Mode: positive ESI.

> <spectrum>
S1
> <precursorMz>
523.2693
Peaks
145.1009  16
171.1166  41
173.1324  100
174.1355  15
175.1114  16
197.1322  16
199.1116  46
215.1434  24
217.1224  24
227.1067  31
Small ions: 171.1166 C13H15+, 145.1009 C11H13+. No formula scored well. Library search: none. tR 278 s.

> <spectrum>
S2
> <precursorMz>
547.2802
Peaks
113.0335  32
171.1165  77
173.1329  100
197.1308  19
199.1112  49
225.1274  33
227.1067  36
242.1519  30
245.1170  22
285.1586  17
Small ions: 171.1165 C13H15+, 113.0335 C4H5N2O2+. No formula scored well. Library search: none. tR 259 s.

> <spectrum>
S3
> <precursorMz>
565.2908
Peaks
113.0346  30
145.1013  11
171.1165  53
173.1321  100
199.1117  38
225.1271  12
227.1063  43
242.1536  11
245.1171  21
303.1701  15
Small ions: 171.1165 C13H15+, 145.1013 C11H13+. No formula scored well. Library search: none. tR 253 s.

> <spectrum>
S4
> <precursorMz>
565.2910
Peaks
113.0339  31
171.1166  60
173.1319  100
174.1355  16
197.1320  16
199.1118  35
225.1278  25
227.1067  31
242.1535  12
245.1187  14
Small ions: 171.1166 C13H15+. No formula scored well. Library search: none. tR 257 s.

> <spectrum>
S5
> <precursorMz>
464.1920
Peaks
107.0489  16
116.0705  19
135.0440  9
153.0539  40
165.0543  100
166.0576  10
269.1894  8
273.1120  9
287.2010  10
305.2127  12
Small ions: 116.0705 C5H10NO2+. Candidate ion formulas, none certain: C23H30NO9+, score 0.48. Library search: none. tR 187 s.

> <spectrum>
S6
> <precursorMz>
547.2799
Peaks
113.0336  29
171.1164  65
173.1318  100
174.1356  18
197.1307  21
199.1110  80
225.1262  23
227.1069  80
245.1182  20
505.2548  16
Small ions: 171.1164 C13H15+, 113.0336 C4H5N2O2+. No formula scored well. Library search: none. tR 262 s.

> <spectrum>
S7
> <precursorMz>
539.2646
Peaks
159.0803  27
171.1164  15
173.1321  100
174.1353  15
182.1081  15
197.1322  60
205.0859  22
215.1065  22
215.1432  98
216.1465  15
Tentative composition C31H39O8+. tR 266 s.
Peak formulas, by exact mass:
  159.0803 = C11H11O+
  171.1164 = C13H15+
  197.1322 = C15H17+
  205.0859 = C12H13O3+
  215.1065 = C14H15O2+
  215.1432 = C15H19O+

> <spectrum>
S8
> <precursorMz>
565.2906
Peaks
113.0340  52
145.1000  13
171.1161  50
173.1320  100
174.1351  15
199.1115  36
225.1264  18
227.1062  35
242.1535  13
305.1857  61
No formula scored well. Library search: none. tR 264 s.

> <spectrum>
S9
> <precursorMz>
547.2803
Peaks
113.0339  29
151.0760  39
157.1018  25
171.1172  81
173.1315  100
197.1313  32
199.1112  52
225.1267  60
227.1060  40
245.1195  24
Small ions: 171.1172 C13H15+, 157.1018 C12H13+. No formula scored well. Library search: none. tR 258 s.

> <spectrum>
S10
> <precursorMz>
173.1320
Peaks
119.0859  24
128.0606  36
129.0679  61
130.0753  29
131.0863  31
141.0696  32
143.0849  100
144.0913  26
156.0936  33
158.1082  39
Ion formula C13H17+; adduct and structure open. tR 254 s.

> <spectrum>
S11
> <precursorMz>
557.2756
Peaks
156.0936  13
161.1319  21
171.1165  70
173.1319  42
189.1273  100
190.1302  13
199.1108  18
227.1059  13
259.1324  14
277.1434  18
Tentative composition C31H41O9+. tR 241 s.
Peak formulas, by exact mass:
  161.1319 = C12H17+
  171.1165 = C13H15+
  189.1273 = C13H17O+
  199.1108 = C14H15O+
  227.1059 = C15H15O2+
  259.1324 = C16H19O3+
  277.1434 = C16H21O4+

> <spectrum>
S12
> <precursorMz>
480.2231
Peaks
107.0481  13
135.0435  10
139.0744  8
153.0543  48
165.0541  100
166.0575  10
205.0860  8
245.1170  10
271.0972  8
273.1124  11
Tentative composition C24H34NO9+. tR 211 s.
Peak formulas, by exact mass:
  107.0481 = C7H7O+
  135.0435 = C8H7O2+
  139.0744 = C8H11O2+
  153.0543 = C8H9O3+
  165.0541 = C9H9O3+
  205.0860 = C12H13O3+
  245.1170 = C15H17O3+
  271.0972 = C16H15O4+
  273.1124 = C16H17O4+

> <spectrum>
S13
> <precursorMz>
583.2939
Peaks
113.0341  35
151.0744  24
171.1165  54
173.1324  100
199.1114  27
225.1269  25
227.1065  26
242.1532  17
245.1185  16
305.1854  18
Small ions: 171.1165 C13H15+. No formula scored well. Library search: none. tR 256 s.

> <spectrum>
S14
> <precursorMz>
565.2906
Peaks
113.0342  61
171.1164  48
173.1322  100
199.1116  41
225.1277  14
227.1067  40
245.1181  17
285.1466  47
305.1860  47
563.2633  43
Small ions: 171.1164 C13H15+. No formula scored well. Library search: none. tR 259 s.

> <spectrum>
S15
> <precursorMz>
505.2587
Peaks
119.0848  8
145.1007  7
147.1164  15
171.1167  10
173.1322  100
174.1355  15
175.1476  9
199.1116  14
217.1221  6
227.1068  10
Tentative composition C31H37O6+. tR 274 s.
Peak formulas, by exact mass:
  119.0848 = C9H11+
  145.1007 = C11H13+
  147.1164 = C11H15+
  171.1167 = C13H15+
  175.1476 = C13H19+
  199.1116 = C14H15O+
  217.1221 = C14H17O2+
  227.1068 = C15H15O2+

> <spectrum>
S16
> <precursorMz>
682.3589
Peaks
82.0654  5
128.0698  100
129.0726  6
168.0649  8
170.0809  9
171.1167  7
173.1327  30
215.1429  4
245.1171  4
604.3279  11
Candidate ion formulas, none certain: C38H52NO10+, score 0.70; C35H56NO10S+, score 0.11. If right, neutral C38H51NO10, [M+H]+. Assuming C38H52NO10+: main product ions: 604.3279 C36H46NO7+, 245.1171 C15H17O3+, 215.1429 C15H19O+, 171.1167 C13H15+, 170.0809 C8H12NO3+, 168.0649 C8H10NO3+, 128.0698 C6H10NO2+, 82.0654 C5H8N+. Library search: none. tR 235 s.

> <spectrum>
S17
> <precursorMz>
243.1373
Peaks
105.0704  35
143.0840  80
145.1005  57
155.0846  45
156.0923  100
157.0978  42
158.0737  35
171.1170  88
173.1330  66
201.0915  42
Tentative composition C16H19O2+. tR 233 s.
Peak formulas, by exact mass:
  105.0704 = C8H9+ loss of C8H10O2
  143.0840 = C11H11+ loss of C5H8O2
  145.1005 = C11H13+ loss of C5H6O2
  155.0846 = C12H11+ loss of C4H8O2
  171.1170 = C13H15+ loss of C3H4O2
  201.0915 = C13H13O2+ loss of C3H6

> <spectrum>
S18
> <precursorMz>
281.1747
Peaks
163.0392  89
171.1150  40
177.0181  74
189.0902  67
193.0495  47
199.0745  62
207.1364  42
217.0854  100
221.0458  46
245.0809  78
No formula scored well. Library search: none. tR 184 s.

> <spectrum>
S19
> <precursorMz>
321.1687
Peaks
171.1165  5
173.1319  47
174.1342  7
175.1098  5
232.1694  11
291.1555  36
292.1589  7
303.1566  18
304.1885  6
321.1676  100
C16H26NaO5+; most likely C16H26O5 as [M+Na]+. No structure assigned. tR 180 s.
Peak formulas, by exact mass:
  171.1165 = C13H15+ loss of C3H11NaO5
  175.1098 = C10H16NaO+ loss of C6H10O4
  291.1555 = C15H24NaO4+ loss of CH2O
  303.1566 = C16H24NaO4+ loss of H2O
  321.1676 = C16H26NaO5+ (precursor)

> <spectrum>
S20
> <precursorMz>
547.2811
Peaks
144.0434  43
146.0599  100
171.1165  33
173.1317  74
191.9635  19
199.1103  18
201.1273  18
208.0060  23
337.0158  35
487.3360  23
Small ions: 171.1165 C13H15+. No formula scored well. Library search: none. tR 254 s.

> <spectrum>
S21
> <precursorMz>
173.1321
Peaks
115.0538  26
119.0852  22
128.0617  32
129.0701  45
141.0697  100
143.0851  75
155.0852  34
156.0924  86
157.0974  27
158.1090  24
Ion formula C13H17+; adduct and structure open. tR 205 s.

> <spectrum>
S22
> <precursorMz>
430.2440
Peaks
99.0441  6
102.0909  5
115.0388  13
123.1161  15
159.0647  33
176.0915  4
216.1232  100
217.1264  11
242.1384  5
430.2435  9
[M+H]+ of C21H35NO8, probably COC(=O)CCC(=O)OCCN1C(C)(C)CC(OC(=O)CCC(=O)OC)CC1(C)C. tR 177 s.
Structure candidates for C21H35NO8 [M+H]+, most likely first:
  COC(=O)CCC(=O)OCCN1C(C)(C)CC(OC(=O)CCC(=O)OC)CC1(C)C, p=0.78
  other, p=0.22
Peak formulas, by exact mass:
  99.0441 = C5H7O2+
  102.0909 = C5H12NO+
  115.0388 = C5H7O3+ from *C(=O)CCC(=O)OC
  123.1161 = C9H15+
  159.0647 = C7H11O4+ from *CCOC(=O)CCC(=O)OC
  176.0915 = C7H14NO4+
  216.1232 = C10H18NO4+
  242.1384 = C12H20NO4+ loss of C9H16O4
  430.2435 = C21H36NO8+ (precursor)

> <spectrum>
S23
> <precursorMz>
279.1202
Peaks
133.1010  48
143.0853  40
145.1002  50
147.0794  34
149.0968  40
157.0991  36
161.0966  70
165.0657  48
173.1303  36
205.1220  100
Tentative composition C13H20NaO5+. tR 189 s.
Peak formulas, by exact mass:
  133.1010 = C10H13+ loss of C3H7NaO5
  143.0853 = C11H11+ loss of C2H9NaO5
  145.1002 = C11H13+ loss of C2H7NaO5
  147.0794 = C10H11O+ loss of C3H9NaO4
  149.0968 = C10H13O+ loss of C3H7NaO4
  161.0966 = C11H13O+ loss of C2H7NaO4
  205.1220 = C13H17O2+ loss of H3NaO3

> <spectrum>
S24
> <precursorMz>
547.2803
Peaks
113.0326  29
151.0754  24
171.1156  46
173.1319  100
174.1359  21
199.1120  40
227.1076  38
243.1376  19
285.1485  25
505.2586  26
No formula scored well. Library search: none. tR 263 s.

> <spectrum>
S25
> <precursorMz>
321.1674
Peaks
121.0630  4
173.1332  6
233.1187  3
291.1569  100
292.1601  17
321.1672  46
Tentative composition C16H26NaO5+. tR 182 s.
Peak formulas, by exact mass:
  121.0630 = C6H10NaO+
  291.1569 = C15H24NaO4+ loss of CH2O
  321.1672 = C16H26NaO5+ (precursor)

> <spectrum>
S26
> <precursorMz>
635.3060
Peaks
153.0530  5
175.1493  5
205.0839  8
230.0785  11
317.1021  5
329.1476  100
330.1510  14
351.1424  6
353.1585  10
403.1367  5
[2M+Na]+ of C16H22N2O4; a weak lead is Acetyl-valyl-phenylalanine, CC(=O)NC(C(=O)NC(Cc1ccccc1)C(=O)O)C(C)C or something close to it. Class: Carboxylic acids and derivatives. Another ion of the same compound would help confirm this. tR 200 s.

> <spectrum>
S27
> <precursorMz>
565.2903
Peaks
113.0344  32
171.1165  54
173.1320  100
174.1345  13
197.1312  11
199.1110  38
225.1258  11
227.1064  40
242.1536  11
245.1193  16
Small ions: 171.1165 C13H15+. No formula scored well. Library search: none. tR 262 s.

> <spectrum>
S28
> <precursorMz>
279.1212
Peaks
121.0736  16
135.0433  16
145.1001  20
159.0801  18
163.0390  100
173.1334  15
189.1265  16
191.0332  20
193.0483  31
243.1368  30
Tentative composition C15H19O5+. A better scan would help confirm this. tR 187 s.
Peak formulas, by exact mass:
  135.0433 = C8H7O2+ loss of C7H12O3
  145.1001 = C11H13+ loss of C4H6O5
  159.0801 = C11H11O+ loss of C4H8O4
  163.0390 = C9H7O3+ loss of C6H12O2
  189.1265 = C13H17O+ loss of C2H2O4
  191.0332 = C10H7O4+ loss of C5H12O
  193.0483 = C10H9O4+ loss of C5H10O

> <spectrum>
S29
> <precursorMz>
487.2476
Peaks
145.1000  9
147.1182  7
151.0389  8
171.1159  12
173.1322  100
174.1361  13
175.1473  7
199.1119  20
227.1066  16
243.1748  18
No formula scored well. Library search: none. tR 276 s.

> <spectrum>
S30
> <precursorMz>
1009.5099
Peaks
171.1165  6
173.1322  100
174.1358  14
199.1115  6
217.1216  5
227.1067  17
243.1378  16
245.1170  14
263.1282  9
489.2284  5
Small ions: 171.1165 C13H15+. No formula scored well. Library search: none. tR 273 s.

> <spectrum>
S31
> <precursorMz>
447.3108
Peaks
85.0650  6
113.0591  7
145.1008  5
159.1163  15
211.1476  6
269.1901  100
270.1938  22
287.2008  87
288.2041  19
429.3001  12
C27H43O5+; most likely C27H42O5 as [M+H]+. No structure assigned. Class: Steroids and steroid derivatives. tR 270 s.
Peak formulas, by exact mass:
  85.0650 = C5H9O+
  113.0591 = C6H9O2+
  145.1008 = C11H13+
  159.1163 = C12H15+
  211.1476 = C16H19+
  269.1901 = C19H25O+ loss of C8H18O4
  287.2008 = C19H27O2+ loss of C8H16O3
  429.3001 = C27H41O4+ loss of H2O

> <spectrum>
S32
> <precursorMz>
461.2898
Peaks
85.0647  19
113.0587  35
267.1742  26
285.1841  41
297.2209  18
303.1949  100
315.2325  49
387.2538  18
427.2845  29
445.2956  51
C27H41O6+; most likely C27H40O6 as [M+H]+. No structure assigned. tR 207 s.
Structure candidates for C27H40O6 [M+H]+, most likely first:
  CC1COC2(OC3CC4C5CC(=O)C6CC(O)C(O)CC6(C)C5CCC4(C)C3C2C)C(=O)C1, p=0.44
  other, p=0.56
Peak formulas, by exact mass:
  85.0647 = C5H9O+
  113.0587 = C6H9O2+
  267.1742 = C19H23O+ loss of C8H18O5
  285.1841 = C19H25O2+ loss of C8H16O4
  297.2209 = C21H29O+ loss of C6H12O5
  303.1949 = C19H27O3+ loss of C8H14O3
  315.2325 = C21H31O2+ loss of C6H10O4
  387.2538 = C24H35O4+ loss of C3H6O2

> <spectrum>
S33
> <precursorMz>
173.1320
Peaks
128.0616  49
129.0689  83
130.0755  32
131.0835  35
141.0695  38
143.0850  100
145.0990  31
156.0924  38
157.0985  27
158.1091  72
Ion formula C13H17+; adduct and structure open. A better scan would help confirm this. tR 247 s.

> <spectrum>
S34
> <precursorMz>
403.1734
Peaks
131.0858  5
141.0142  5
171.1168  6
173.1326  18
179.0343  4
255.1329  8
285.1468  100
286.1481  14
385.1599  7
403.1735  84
Tentative composition C20H28NaO7+. tR 210 s.
Peak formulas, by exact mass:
  131.0858 = C10H11+
  141.0142 = C4H6NaO4+
  171.1168 = C13H15+
  179.0343 = C9H7O4+
  255.1329 = C15H20NaO2+ loss of C5H8O5
  385.1599 = C20H26NaO6+ loss of H2O
  403.1735 = C20H28NaO7+ (precursor)

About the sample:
Listed for the study as a whole: Acremonium antarcticum, Acremonium blochii, Acremonium furcatum, Acremonium persicinum
Mass spectrometer: impact HD
Preparation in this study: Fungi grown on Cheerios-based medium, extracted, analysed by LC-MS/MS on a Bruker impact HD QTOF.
Method: LC-MS/MS, Bruker impact HD
Medium: Cheerios-based medium
Data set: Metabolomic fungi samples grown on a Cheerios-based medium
